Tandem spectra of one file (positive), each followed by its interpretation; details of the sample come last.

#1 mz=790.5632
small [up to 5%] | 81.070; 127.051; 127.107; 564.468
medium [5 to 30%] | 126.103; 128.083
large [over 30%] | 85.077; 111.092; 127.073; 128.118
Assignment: By mass alone: 128.118 C6H14N3+, 126.103 C6H12N3+, 111.092 C6H11N2+, 85.077 C4H9N2+. It comes off at 11.9 min.

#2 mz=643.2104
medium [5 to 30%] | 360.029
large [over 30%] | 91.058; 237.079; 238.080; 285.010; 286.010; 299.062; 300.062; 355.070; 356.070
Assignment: Unknown. It comes off at 12.1 min.

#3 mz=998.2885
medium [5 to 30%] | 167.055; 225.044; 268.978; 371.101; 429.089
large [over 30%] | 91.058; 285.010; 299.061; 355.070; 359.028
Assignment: Reads as siloxane background ion. Confidence 0.95. It comes off at 12.6 min.

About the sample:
Source given for the study: environmental samples
Acquired on: Q Exactive
Preparation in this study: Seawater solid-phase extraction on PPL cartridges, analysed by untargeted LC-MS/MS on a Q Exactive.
Material: coastal sea water DOM
Extract: PPL solid-phase extraction
Title: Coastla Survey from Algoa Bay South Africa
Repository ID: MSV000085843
